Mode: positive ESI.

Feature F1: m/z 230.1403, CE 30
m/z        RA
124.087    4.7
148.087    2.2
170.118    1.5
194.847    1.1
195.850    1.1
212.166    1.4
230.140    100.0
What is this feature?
Ion formula probably C12H16N5+. A better scan would help confirm this. Retention time: 0.6 min.
Peaks: 230.140 precursor; 148.087 C8H10N3+ (loss of C4H6N2); 124.087 C6H10N3+

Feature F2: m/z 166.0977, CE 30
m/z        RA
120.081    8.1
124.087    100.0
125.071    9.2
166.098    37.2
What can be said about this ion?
Ion C8H12N3O+, likely [M+H]+ of C8H11N3O; structure open. Retention time: 0.6 min.
Peaks: 166.098 precursor; 125.071 C6H9N2O+ (loss of C2H3N); 124.087 C6H10N3+ (loss of C2H2O)

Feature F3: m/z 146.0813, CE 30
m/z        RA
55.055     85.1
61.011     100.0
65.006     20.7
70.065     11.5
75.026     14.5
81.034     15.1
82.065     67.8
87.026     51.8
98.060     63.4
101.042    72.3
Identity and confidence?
Ion formula C6H12NO3+; adduct and structure open. The spectrum may be mixed. Retention time: 0.6 min.

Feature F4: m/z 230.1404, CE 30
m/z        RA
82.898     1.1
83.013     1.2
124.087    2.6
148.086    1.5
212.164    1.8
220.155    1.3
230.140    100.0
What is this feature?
Ion formula probably C12H16N5+. A better scan would help confirm this. Retention time: 0.7 min.

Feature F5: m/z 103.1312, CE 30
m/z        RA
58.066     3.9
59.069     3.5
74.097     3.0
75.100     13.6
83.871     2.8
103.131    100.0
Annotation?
Ion formula C6H16N+; adduct and structure open. The selected precursor is its M+1 isotope peak. Retention time: 0.7 min.

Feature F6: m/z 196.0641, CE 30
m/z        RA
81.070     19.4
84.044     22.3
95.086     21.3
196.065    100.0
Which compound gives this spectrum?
Likely MES, O=S(=O)(O)CCN1CCOCC1 (C6H13NO4S, [M+H]+). A better scan would help confirm this. The spectrum may be mixed. Retention time: 0.5 min.
Candidates for C6H13NO4S [M+H]+, with the chance of each: MES, O=S(=O)(O)CCN1CCOCC1 (88%); something else (12%)
Peaks: 196.065 precursor; 84.044 C4H6NO+; 81.070 C6H9+

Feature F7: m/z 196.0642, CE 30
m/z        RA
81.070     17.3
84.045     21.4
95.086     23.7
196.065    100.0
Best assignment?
Ion formula probably C6H14NO4S+. A better scan would help confirm this. The spectrum may be mixed. Retention time: 0.6 min.
Peaks: 196.065 precursor; 84.045 C4H6NO+; 81.070 C6H9+

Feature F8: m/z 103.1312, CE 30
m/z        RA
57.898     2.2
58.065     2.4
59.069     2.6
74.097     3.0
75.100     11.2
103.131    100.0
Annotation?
Ion formula C6H16N+; adduct and structure open. The selected precursor is its M+1 isotope peak. Retention time: 0.6 min.

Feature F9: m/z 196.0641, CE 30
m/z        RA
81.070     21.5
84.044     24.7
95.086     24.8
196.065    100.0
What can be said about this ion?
Ion formula probably C6H14NO4S+. A better scan would help confirm this. The spectrum may be mixed. Retention time: 0.7 min.
Peaks: 196.065 precursor; 84.044 C4H6NO+; 81.070 C6H9+

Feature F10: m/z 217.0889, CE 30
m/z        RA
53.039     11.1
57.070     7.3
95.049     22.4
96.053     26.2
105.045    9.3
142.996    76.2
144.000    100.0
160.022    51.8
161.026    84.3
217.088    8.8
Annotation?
Probably not a sample metabolite as such: magnesium adduct ion, MgC4H16N3O4Na+. Retention time: 0.6 min.

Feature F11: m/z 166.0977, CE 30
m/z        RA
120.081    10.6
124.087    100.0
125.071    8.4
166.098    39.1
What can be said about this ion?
Ion C8H12N3O+, likely [M+H]+ of C8H11N3O; structure open. Retention time: 0.6 min.
Peaks: 166.098 precursor; 125.071 C6H9N2O+ (loss of C2H3N); 124.087 C6H10N3+ (loss of C2H2O)

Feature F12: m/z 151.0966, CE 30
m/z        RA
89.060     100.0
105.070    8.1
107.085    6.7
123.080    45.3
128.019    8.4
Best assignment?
Tentatively Triethylene glycol, OCCOCCOCCO (C6H14O4, [M+H]+). Retention time: 0.6 min.
Candidates for C6H14O4 [M+H]+, with the chance of each: Triethylene glycol, OCCOCCOCCO (67%); something else (33%)
Peaks: 89.060 C4H9O2+ (loss of C2H6O2)

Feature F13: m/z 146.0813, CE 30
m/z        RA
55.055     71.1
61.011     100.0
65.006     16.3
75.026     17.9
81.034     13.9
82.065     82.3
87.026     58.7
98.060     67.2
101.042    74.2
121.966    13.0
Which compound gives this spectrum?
Ion formula C6H12NO3+; adduct and structure open. The spectrum may be mixed. Retention time: 0.6 min.

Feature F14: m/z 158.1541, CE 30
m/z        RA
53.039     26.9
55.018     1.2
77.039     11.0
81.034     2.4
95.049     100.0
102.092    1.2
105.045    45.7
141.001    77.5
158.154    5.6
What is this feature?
Ion formula probably C9H20NO+. This spectrum alone may not be enough to confirm it. Some main peaks are unassigned, so the spectrum may be mixed. The spectrum may be mixed. Retention time: 0.5 min.

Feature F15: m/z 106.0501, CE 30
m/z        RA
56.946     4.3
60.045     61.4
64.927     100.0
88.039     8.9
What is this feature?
Ion formula C3H8NO3+; adduct and structure open. A better scan would help confirm this. Some main peaks are unassigned, so the spectrum may be mixed. Retention time: 0.6 min.

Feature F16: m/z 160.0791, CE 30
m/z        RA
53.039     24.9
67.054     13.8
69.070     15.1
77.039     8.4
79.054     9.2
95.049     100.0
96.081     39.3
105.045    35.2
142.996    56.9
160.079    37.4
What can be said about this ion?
[M+H]+ of C7H13NOS; a weak lead is 6-methylsulfinylhexanenitrile, C[S+]([O-])CCCCCC#N or something close to it. Retention time: 0.6 min.
Candidates for C7H13NOS [M+H]+, with the chance of each: 6-methylsulfinylhexanenitrile, C[S+]([O-])CCCCCC#N (37%); 6-(methylthio)hexanenitrile oxide, CSCCCCCC#[N+][O-] (7%); something else (56%)
Peaks: 160.079 precursor; 96.081 C6H10N+ (loss of CH4OS); 95.049 C6H7O+ (loss of CH7NS); 79.054 C6H7+ (loss of CH7NOS); 77.039 C6H5+ (loss of CH9NOS); 69.070 C5H9+ (loss of C2H5NOS); 67.054 C5H7+ (loss of C2H7NOS); 53.039 C4H5+

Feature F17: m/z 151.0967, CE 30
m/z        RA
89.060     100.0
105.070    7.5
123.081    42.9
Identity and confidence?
Tentatively Triethylene glycol, OCCOCCOCCO (C6H14O4, [M+H]+). Class: Organooxygen compounds. Retention time: 0.7 min.
Candidates for C6H14O4 [M+H]+, with the chance of each: Triethylene glycol, OCCOCCOCCO (67%); something else (33%)
Peaks: 89.060 C4H9O2+ (loss of C2H6O2)

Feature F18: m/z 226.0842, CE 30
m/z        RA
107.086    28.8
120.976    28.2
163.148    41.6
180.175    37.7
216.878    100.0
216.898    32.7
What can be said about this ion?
Ion formula C9H17KNO3+; adduct and structure open. This ion alone may not settle the call. Retention time: 0.5 min.

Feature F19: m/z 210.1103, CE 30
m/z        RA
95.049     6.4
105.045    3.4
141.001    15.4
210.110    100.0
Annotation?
Ion formula C9H17NNaO3+; adduct and structure open. This ion alone may not settle the call. Retention time: 0.6 min.

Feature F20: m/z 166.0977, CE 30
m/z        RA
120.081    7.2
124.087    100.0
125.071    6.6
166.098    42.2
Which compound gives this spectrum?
Ion C8H12N3O+, likely [M+H]+ of C8H11N3O; structure open. Retention time: 0.7 min.
Peaks: 166.098 precursor; 125.071 C6H9N2O+ (loss of C2H3N); 124.087 C6H10N3+ (loss of C2H2O)

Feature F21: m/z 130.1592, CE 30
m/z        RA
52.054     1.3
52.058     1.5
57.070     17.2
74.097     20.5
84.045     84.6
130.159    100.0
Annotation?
Ion formula C8H20N+; adduct and structure open. Retention time: 0.6 min.

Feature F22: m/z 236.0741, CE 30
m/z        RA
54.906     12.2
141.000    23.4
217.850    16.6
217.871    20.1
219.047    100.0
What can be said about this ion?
Ion formula probably C12H14NO2S+. Retention time: 0.5 min.
Peaks: 219.047 C12H11O2S+ (loss of NH3); 141.000 C6H5O2S+ (loss of C6H9N)

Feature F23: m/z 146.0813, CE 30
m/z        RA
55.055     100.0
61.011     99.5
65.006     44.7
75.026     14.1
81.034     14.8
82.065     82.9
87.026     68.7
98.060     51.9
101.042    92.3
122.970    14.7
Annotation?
[M+H]+ of C6H11NO3; a weak lead is N-Isobutyrylglycine, CC(C)C(=O)NCC(=O)O or something close to it. The spectrum may be mixed. Retention time: 0.7 min.

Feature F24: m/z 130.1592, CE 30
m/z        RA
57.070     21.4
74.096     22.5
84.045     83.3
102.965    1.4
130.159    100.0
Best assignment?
Ion formula C8H20N+; adduct and structure open. Retention time: 0.6 min.

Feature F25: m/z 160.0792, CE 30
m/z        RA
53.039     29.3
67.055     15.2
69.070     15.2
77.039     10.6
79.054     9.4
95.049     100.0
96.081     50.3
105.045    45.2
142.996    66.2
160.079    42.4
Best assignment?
[M+H]+ of C7H13NOS; a weak lead is 6-methylsulfinylhexanenitrile, C[S+]([O-])CCCCCC#N or something close to it. Retention time: 0.6 min.
Candidates for C7H13NOS [M+H]+, with the chance of each: 6-methylsulfinylhexanenitrile, C[S+]([O-])CCCCCC#N (37%); 6-(methylthio)hexanenitrile oxide, CSCCCCCC#[N+][O-] (7%); something else (56%)
Peaks: 160.079 precursor; 96.081 C6H10N+ (loss of CH4OS); 95.049 C6H7O+ (loss of CH7NS); 79.054 C6H7+ (loss of CH7NOS); 77.039 C6H5+ (loss of CH9NOS); 69.070 C5H9+ (loss of C2H5NOS); 67.055 C5H7+ (loss of C2H7NOS); 53.039 C4H5+

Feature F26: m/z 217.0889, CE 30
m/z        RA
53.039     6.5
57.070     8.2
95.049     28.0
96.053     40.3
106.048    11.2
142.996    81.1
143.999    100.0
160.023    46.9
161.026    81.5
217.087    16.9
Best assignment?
Probably not a sample metabolite as such: magnesium adduct ion, MgC4H16N3O4Na+. Retention time: 0.6 min.

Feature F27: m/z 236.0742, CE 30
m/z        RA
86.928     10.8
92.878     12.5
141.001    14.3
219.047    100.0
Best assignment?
Likely Diphenylsulfone, O=S(=O)(c1ccccc1)c1ccccc1 (C12H10O2S, [M+NH4]+). A better scan would help confirm this. Retention time: 0.6 min.
Candidates for C12H10O2S [M+NH4]+, with the chance of each: Diphenylsulfone, O=S(=O)(c1ccccc1)c1ccccc1 (81%); something else (19%)
Peaks: 219.047 C12H11O2S+ (loss of NH3); 141.001 C6H5O2S+ (piece *S(=O)(=O)c1ccccc1)

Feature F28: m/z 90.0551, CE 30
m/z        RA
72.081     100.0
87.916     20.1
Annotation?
Ion formula probably C3H8NO2+. A better scan would help confirm this. Some main peaks are unassigned, so the spectrum may be mixed. Retention time: 0.5 min.

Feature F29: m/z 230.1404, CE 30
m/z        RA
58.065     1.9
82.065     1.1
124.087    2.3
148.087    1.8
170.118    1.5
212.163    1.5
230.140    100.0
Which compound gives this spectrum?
Ion formula probably C12H16N5+. A better scan would help confirm this. Retention time: 0.5 min.
Peaks: 230.140 precursor; 148.087 C8H10N3+ (loss of C4H6N2); 124.087 C6H10N3+; 82.065 C5H8N+; 58.065 C3H8N+

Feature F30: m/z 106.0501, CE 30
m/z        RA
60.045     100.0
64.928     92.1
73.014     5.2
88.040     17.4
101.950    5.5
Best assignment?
Ion C3H8NO3+, likely [M+H]+ of C3H7NO3; structure open. Class: Carboxylic acids and derivatives. A better scan would help confirm this. Retention time: 0.7 min.
Candidates for C3H7NO3 [M+H]+, with the chance of each: SERINE, NC(CO)C(=O)O (32%); [(1S)-1-carboxyethyl]-oxidoazanium, CC([NH2+][O-])C(=O)O (5%); Isoserine, NCC(O)C(=O)O (5%); something else (58%)
Peaks: 88.040 C3H6NO2+ (loss of H2O); 60.045 C2H6NO+ (loss of CH2O2)

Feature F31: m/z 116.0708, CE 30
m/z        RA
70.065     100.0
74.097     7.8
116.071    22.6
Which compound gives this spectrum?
Likely Proline, O=C(O)C1CCCN1 or a close isomer (C5H9NO2, [M+H]+). Class: Carboxylic acids and derivatives. Retention time: 0.6 min.
Candidates for C5H9NO2 [M+H]+, with the chance of each: Proline, O=C(O)C1CCCN1 (43%); 2-(prop-1-enylamino)acetic acid, CC=CNCC(=O)O (3%); something else (54%)
Peaks: 116.071 precursor; 70.065 C4H8N+ (loss of CH2O2)

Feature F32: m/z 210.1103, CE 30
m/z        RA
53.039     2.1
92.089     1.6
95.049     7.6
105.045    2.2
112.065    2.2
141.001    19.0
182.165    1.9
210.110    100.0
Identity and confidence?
Ion formula C9H17NNaO3+; adduct and structure open. This ion alone may not settle the call. Retention time: 0.5 min.

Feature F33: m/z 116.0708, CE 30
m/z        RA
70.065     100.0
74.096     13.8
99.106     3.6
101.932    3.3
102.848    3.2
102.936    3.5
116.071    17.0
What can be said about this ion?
Tentatively Proline, O=C(O)C1CCCN1 (C5H9NO2, [M+H]+). Class: Carboxylic acids and derivatives. Retention time: 0.6 min.
Candidates for C5H9NO2 [M+H]+, with the chance of each: Proline, O=C(O)C1CCCN1 (52%); something else (48%)
Peaks: 116.071 precursor; 70.065 C4H8N+ (loss of CH2O2)

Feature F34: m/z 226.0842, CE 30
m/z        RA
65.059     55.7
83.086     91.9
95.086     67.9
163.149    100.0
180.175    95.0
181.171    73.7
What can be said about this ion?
Ion formula C9H17KNO3+; adduct and structure open. This ion alone may not settle the call. Retention time: 0.6 min.

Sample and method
Species: Arabidopsis thaliana
MS platform: Thermo Q Exactive HF hybrid Orbitrap
Method: HILIC amide, positive mode
Material: plant tissue
Title: Arabidopsis Nit1 knockout metabolomics
